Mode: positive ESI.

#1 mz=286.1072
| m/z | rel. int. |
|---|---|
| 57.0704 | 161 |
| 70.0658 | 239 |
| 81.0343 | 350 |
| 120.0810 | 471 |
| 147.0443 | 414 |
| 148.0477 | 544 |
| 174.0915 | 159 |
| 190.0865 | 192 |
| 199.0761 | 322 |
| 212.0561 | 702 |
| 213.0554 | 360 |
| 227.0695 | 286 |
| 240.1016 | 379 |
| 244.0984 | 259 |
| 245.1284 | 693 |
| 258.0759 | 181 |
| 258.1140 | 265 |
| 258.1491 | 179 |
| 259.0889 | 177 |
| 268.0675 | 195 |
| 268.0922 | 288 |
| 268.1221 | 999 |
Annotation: Mass differences fit CO to 258.1140, C2H2O to 244.0984. Small ions: 120.0810 C8H10N+, 81.0343 C5H5O+, 70.0658 C4H8N+, 57.0704 C4H9+. Elutes at 11.7 min.

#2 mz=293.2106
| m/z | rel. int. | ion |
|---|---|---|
| 69.0708 | 177 | C5H9+ |
| 81.0707 | 166 | C6H9+ |
| 95.0497 | 107 | C6H7O+ |
| 95.0863 | 174 | C7H11+ |
| 105.0705 | 128 | C8H9+ |
| 107.0860 | 140 | C8H11+ |
| 109.0655 | 119 | C7H9O+ |
| 109.1019 | 105 | C8H13+ |
| 119.0860 | 104 | C9H11+ |
| 123.0812 | 160 | C8H11O+ |
| 125.0969 | 136 | C8H13O+ |
| 133.1016 | 104 | C10H13+ |
| 135.0446 | 362 | C8H7O2+ |
| 137.0963 | 110 | C9H13O+ |
| 151.1119 | 154 | C10H15O+ |
| 163.1116 | 136 | C11H15O+ |
| 197.0812 | 110 |  |
| 205.1341 | 105 |  |
| 211.0607 | 999 |  |
| 233.1297 | 168 |  |
| 275.2009 | 296 | C18H27O2+ |
| 293.2116 | 688 | C18H29O3+ precursor |
Annotation: Ion formula C18H29O3+; adduct and structure open. Confidence 0.99. Elutes at 11.7 min.

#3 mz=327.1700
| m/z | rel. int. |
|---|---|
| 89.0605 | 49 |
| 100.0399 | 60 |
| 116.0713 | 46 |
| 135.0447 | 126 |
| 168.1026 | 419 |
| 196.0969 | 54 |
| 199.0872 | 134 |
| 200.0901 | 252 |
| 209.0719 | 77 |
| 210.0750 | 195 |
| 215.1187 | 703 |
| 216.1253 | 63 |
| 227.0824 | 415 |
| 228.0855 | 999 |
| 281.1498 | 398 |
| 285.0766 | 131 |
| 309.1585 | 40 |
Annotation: Best ion formula, uncertain: C19H23N2O3+. This ion alone may not settle the call. Elutes at 11.7 min.

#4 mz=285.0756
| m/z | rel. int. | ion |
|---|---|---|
| 57.0706 | 137 |  |
| 69.0707 | 55 |  |
| 71.0718 | 52 |  |
| 71.0862 | 81 |  |
| 81.0706 | 67 |  |
| 85.1014 | 54 |  |
| 95.0863 | 68 |  |
| 120.0815 | 60 |  |
| 121.0853 | 73 |  |
| 137.0604 | 72 | C8H9O2+ |
| 137.1073 | 85 |  |
| 147.0446 | 999 | C9H7O2+ |
| 154.1594 | 57 |  |
| 177.1028 | 132 |  |
| 195.1134 | 128 |  |
| 211.0755 | 59 | C14H11O2+ |
| 225.0921 | 89 |  |
| 253.0867 | 133 |  |
| 267.0648 | 88 |  |
| 267.1107 | 66 |  |
| 267.1363 | 99 |  |
| 285.0746 | 244 | C16H13O5+ precursor |
Annotation: Best ion formula, uncertain: C16H13O5+. May be an in-source fragment. Confidence 0.89. Elutes at 11.7 min.

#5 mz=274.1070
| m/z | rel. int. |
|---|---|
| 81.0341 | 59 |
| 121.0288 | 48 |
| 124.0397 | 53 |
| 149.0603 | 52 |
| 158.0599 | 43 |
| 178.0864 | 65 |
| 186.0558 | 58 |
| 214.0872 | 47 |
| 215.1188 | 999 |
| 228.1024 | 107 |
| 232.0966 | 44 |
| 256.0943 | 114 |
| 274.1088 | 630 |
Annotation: Probably not a sample metabolite as such: calcium adduct ion, CaC9H20N3O4+. Confidence 0.57. Elutes at 11.7 min.

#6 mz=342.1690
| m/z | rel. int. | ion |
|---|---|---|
| 81.0341 | 87 | C5H5O+ |
| 81.0705 | 66 | C6H9+ |
| 86.0967 | 77 | C5H12N+ |
| 95.0139 | 66 | C5H3O2+ |
| 177.0554 | 628 | C10H9O3+ |
| 183.1128 | 109 |  |
| 192.1025 | 999 | C11H14NO2+ |
| 193.1033 | 60 |  |
| 214.0871 | 71 | C13H12NO2+ |
| 232.0974 | 116 | C13H14NO3+ |
| 254.0819 | 201 | C15H12NO3+ |
| 296.0941 | 95 |  |
| 296.1307 | 109 |  |
| 296.1671 | 80 |  |
| 297.1598 | 104 |  |
| 299.1162 | 71 |  |
| 306.1245 | 77 |  |
| 306.1585 | 66 |  |
| 324.0871 | 74 |  |
| 324.1254 | 118 |  |
| 324.1658 | 75 |  |
| 342.1719 | 523 | C20H24NO4+ precursor |
Annotation: Best ion formula, uncertain: C20H24NO4+. Confidence 0.63. Elutes at 11.7 min.

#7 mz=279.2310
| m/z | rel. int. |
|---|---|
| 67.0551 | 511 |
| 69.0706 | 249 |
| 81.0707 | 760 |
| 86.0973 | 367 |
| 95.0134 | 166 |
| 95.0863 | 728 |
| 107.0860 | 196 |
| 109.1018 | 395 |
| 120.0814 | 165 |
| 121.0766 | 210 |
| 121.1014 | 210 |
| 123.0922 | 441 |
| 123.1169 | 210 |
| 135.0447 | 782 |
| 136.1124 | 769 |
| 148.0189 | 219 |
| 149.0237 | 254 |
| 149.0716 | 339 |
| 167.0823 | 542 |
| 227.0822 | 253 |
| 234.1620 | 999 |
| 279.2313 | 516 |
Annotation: Small ions: 123.1169 C9H15+, 121.1014 C9H13+, 109.1018 C8H13+, 107.0860 C8H11+, 95.0863 C7H11+, 95.0134 C5H3O2+, 86.0973 C5H12N+, 81.0707 C6H9+, 69.0706 C5H9+, 67.0551 C5H7+. Elutes at 11.7 min.

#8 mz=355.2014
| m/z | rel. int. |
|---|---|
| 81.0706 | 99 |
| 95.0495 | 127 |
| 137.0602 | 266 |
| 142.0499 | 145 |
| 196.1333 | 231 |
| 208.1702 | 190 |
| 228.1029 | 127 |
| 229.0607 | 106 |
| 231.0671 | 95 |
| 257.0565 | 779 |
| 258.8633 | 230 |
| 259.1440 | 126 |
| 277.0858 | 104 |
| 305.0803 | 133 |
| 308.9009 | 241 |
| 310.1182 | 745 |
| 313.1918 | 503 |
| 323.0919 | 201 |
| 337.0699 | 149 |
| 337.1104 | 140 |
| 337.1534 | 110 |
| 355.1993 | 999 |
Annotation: Mass differences fit C2H2O to 313.1918. Small ions: 95.0495 C6H7O+, 81.0706 C6H9+. Elutes at 11.7 min.

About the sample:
Source given for the study: cereal vinegar sediment (food)
Acquired on: Q Exactive HF-X
Study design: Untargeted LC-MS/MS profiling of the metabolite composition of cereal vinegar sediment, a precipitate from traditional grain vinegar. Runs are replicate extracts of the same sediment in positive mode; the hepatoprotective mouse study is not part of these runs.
Method: positive mode, HSS T3, Q Exactive HF-X
Material: cereal vinegar sediment
Extract: 80% methanol
Dataset: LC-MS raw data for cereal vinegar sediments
Keywords: cereal vinegar sediment, LC-MS
